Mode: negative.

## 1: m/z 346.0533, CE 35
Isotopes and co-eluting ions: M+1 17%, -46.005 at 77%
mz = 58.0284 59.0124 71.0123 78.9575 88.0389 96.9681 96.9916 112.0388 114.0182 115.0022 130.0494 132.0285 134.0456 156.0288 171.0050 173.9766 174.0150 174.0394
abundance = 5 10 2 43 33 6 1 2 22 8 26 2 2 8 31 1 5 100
annotation = - - - - - - - - - - - - - - - - - [C4H6N4O4-•]
Which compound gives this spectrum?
Ion formula C10H13N5O7P-; adduct and structure open. Class: Purine nucleotides. This scan alone may not settle the call. Observed at 500 s.

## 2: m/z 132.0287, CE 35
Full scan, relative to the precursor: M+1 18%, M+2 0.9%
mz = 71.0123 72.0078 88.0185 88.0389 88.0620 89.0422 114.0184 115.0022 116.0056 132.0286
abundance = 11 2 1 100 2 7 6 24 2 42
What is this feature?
Precursor loses NH3 to 115.0022, CO2 to 88.0389. Observed at 503 s.

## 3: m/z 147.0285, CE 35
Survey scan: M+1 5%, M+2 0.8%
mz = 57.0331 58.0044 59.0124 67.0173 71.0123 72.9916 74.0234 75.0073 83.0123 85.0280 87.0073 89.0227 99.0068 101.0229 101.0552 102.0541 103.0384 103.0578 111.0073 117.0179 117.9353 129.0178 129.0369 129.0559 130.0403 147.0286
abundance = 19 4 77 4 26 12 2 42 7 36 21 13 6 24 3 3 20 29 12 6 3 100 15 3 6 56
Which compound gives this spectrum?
Precursor loses H2O to 129.0178, CO2 to 103.0384, CH2O2 to 101.0229, C2H4O2 to 87.0073. Observed at 503 s.

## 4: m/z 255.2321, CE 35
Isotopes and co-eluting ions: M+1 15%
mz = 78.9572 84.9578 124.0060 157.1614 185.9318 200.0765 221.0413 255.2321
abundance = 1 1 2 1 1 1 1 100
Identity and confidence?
Tentative composition C16H31O2-. Observed at 506 s.

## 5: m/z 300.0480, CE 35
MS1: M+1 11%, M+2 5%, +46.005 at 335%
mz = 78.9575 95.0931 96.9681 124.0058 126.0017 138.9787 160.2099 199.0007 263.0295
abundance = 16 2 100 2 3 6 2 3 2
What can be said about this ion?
Ion formula C8H15NO9P-; adduct and structure open. This scan alone may not settle the call. Much of the strong signal is not assigned to this ion. Observed at 513 s.

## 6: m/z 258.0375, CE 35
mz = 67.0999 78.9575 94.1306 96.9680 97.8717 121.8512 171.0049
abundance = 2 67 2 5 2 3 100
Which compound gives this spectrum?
Tentative composition C6H13NO8P-. This scan alone may not settle the call. Observed at 513 s.

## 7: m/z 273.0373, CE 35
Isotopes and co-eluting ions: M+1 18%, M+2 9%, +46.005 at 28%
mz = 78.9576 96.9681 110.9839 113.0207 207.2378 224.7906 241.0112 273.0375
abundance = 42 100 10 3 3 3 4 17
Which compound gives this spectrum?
Ion C7H14O9P-, likely [M-H]- of C7H15O9P; structure open. Much of the strong signal is not assigned to this ion. Observed at 516 s.

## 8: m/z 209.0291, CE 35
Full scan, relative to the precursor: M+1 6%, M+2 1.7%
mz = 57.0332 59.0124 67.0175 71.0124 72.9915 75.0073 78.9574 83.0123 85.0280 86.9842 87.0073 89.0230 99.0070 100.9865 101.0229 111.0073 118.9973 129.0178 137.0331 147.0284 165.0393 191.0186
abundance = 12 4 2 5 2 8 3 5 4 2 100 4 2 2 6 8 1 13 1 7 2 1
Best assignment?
Ion formula C6H9O8-; adduct and structure open. Much of the strong signal is not assigned to this ion. Observed at 516 s.

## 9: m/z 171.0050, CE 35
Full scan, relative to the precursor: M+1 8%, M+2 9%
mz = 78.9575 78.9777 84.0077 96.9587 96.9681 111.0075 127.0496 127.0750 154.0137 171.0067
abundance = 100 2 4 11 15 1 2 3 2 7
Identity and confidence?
Ion formula C3H8O6P-; adduct and structure open. Much of the strong signal is not assigned to this ion. Observed at 519 s.

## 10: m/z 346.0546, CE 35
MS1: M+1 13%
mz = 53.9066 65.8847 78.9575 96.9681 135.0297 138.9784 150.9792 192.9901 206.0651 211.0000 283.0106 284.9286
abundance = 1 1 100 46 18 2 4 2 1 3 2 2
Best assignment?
Tentative composition C9H17NO11P-. Another ion of the same compound would help confirm this. Much of the strong signal is not assigned to this ion. Observed at 522 s.

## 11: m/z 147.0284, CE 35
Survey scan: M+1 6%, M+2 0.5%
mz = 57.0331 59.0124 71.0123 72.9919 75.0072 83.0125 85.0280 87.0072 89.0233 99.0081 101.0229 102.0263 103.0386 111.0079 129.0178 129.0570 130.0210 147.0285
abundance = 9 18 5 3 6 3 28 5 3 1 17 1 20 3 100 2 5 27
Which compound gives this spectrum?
Ion formula C5H7O5-; adduct and structure open. Observed at 528 s.

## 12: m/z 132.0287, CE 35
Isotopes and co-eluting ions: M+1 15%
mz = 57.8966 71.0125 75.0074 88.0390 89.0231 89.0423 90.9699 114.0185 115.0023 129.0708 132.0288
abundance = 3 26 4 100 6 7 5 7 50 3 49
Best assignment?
Precursor loses NH3 to 115.0023, CO2 to 88.0390. Observed at 529 s.

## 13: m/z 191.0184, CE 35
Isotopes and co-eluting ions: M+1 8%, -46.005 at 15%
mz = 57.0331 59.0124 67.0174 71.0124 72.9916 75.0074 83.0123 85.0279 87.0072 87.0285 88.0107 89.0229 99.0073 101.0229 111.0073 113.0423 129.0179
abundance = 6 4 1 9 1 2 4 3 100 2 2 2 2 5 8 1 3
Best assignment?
Ion formula C6H7O7-; adduct and structure open. Much of the strong signal is not assigned to this ion. Observed at 531 s.

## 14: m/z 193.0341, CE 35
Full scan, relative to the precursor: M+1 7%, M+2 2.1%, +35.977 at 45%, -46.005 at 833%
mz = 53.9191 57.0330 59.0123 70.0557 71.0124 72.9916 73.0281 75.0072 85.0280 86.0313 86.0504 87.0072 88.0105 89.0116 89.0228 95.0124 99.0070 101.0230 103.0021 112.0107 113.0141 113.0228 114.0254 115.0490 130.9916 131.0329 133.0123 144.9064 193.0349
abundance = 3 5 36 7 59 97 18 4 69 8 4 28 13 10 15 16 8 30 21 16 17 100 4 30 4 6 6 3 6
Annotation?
Tentative composition C6H9O7-. This scan alone may not settle the call. Observed at 532 s.

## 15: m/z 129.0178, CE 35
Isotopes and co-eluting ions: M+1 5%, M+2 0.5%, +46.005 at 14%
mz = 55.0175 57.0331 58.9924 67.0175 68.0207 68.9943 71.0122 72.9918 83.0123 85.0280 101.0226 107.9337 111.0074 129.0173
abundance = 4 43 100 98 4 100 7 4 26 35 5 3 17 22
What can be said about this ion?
Precursor loses H2O to 111.0074, CO2 to 85.0280, CH2O2 to 83.0123. Observed at 535 s.

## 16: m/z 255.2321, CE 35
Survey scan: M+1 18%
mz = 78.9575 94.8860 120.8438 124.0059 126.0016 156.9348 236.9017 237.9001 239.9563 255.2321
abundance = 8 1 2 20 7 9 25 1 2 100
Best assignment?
Tentative composition C16H31O2-. Observed at 535 s.

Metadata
Organism or sample type: Mus musculus
Instrument: Thermo Q Exactive Orbitrap
Preparation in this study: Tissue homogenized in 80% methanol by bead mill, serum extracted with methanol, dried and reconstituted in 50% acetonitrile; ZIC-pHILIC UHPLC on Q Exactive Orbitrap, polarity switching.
Run details: treatment: 13C-glucose infusion of dam for 3 hours; time: embryonic day 18; material: fetal brain; health: diabetic pregnancy (hyperglycemic); genotype: Akita diabetic dam
Project: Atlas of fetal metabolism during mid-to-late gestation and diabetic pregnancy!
